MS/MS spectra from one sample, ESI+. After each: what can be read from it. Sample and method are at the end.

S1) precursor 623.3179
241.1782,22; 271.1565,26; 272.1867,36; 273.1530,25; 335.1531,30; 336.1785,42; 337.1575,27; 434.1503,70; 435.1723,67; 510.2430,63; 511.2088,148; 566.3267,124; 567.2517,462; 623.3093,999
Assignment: Best ion formula, uncertain: C33H51O7P2+. The selected precursor is its M+2 isotope peak. Eluted at 33.0 min.

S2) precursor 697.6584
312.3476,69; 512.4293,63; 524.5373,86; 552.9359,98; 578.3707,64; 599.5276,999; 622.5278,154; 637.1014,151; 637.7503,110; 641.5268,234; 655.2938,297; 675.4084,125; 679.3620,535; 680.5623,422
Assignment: Best ion formula, uncertain: C44H86N2NaO2+. This ion alone may not settle the call. Some main peaks are unassigned, so the spectrum may be mixed. Eluted at 34.5 min.

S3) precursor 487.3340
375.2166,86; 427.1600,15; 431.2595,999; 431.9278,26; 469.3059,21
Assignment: Ion formula C30H48O3P+; adduct and structure open. This scan alone may not settle the call. Some main peaks are unassigned, so the spectrum may be mixed. Eluted at 36.7 min.

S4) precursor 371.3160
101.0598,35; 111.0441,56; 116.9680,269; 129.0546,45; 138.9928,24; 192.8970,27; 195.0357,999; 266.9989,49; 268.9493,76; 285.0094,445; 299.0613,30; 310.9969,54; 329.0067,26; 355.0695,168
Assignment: Best ion formula, uncertain: C22H43O4+. Some main peaks are unassigned, so the spectrum may be mixed. Eluted at 37.0 min.

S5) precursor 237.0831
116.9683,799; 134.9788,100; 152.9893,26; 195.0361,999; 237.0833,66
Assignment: Probably not a sample metabolite as such: calcium adduct ion, CaC8H21O3S+. Confidence 0.93. Eluted at 37.1 min.

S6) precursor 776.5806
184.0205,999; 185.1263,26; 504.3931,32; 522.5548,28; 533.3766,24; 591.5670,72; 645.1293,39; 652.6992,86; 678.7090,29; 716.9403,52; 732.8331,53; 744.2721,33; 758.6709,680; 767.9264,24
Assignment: Best ion formula, uncertain: C42H83NO9P+. Eluted at 37.5 min.

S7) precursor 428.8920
98.9843,999; 149.0447,48; 172.9764,11; 208.9529,580 (C3H8Cl2O4P+); 309.2784,21; 318.9218,109; 341.0173,92; 359.0281,178; 361.9613,30; 370.9625,59; 371.9573,33
Assignment: [M+H]+ of C9H15Cl6O4P; probably Tris(1,3-dichloro-2-propyl) phosphate, O=P(OC(CCl)CCl)(OC(CCl)CCl)OC(CCl)CCl or a near isomer. Confidence 0.77. Eluted at 37.7 min.
Chance of each structure for C9H15Cl6O4P [M+H]+: Tris(1,3-dichloro-2-propyl) phosphate, O=P(OC(CCl)CCl)(OC(CCl)CCl)OC(CCl)CCl (0.40) | something else (0.60)

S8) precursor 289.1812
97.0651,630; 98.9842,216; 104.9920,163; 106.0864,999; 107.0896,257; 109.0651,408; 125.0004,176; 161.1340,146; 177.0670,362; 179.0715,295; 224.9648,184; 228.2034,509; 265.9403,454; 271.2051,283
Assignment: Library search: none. Formula: undetermined. Low-mass fragments fit 109.0651 C7H9O+, 97.0651 C6H9O+. Eluted at 37.8 min.

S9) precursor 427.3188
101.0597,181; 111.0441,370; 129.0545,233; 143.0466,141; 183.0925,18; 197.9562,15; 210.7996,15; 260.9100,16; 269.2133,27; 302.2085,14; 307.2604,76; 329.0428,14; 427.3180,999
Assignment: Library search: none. Tentative formulas, best first: C26H44NaO3+ 0.48. Low-mass fragments fit 111.0441 C6H7O2+, 101.0597 C5H9O2+. Eluted at 38.3 min.

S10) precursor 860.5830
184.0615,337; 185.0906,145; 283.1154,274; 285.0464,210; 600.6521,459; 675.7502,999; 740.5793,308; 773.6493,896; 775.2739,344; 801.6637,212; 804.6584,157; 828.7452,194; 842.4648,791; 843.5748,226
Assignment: Best ion formula, uncertain: C49H83NO9P+. This scan alone may not settle the call. Some main peaks are unassigned, so the spectrum may be mixed. Eluted at 38.3 min.

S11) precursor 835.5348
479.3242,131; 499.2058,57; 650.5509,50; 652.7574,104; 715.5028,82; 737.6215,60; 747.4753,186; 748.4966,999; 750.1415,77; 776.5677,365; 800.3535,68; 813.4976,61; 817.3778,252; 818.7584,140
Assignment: Ion formula C43H80O13P+; adduct and structure open. This ion alone may not settle the call. Eluted at 38.8 min.

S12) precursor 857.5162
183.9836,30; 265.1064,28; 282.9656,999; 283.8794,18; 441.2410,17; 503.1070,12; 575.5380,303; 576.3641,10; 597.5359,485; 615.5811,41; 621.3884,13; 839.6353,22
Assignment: Ion formula C43H79NaO13P+; adduct and structure open. This scan alone may not settle the call. Eluted at 38.8 min.

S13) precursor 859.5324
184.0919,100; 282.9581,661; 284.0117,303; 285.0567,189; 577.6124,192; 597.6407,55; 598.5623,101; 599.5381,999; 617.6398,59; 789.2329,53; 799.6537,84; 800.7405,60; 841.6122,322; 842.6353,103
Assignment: Best ion formula, uncertain: C45H80O13P+. This scan alone may not settle the call. Eluted at 39.0 min.

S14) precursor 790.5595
184.0774,167; 311.1861,74 (C17H27O5+); 397.2810,72; 591.5751,94; 605.6017,999; 647.0287,48; 649.4500,138; 666.9523,54; 730.6802,48; 731.5500,299; 744.4952,48; 758.4696,61; 772.7562,113; 773.8251,75
Assignment: Best ion formula, uncertain: C42H81NO10P+. Confidence 0.59. Eluted at 39.0 min.

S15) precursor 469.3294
102.0541,6; 171.0052,54; 189.0156,91 (C8H6NaO4+); 227.0460,7; 289.7026,6; 329.1719,443 (C18H26NaO4+ (loss of C10H20)); 380.3884,134; 413.0556,17; 424.1568,5; 435.4961,7; 448.9958,6; 451.4031,7; 469.3278,999 (precursor)
Assignment: Ion C28H46NaO4+, likely [M+Na]+ of C28H46O4; structure open. Confidence 0.85. Eluted at 39.6 min.
Chance of each structure for C28H46O4 [M+Na]+: bis(3-ethyl-2-methylheptan-2-yl) benzene-1,2-dicarboxylate, CCCCC(CC)C(C)(C)OC(=O)c1ccccc1C(=O)OC(C)(C)C(CC)CCCC (0.18) | Didecyl phthalate, CCCCCCCCCCOC(=O)c1ccccc1C(=O)OCCCCCCCCCC (0.08) | bis(5-methyl-2-propan-2-ylhexyl) benzene-1,2-dicarboxylate, CC(C)CCC(COC(=O)c1ccccc1C(=O)OCC(CCC(C)C)C(C)C)C(C)C (0.06) | bis(2-propylheptyl) benzene-1,2-dicarboxylate, CCCCCC(CCC)COC(=O)c1ccccc1C(=O)OCC(CCC)CCCCC (0.04) | something else (0.64)

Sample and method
Organism: Homo sapiens
Mass spectrometer: LTQ Orbitrap Velos
Study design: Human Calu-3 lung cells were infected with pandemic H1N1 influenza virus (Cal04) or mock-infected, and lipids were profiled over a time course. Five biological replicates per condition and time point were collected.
Material: cultured lung cells, lipid extract
Method: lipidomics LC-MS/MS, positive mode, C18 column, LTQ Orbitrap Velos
Strain: Calu-3
Time: 0 h
Treatment: mock infection
Extract: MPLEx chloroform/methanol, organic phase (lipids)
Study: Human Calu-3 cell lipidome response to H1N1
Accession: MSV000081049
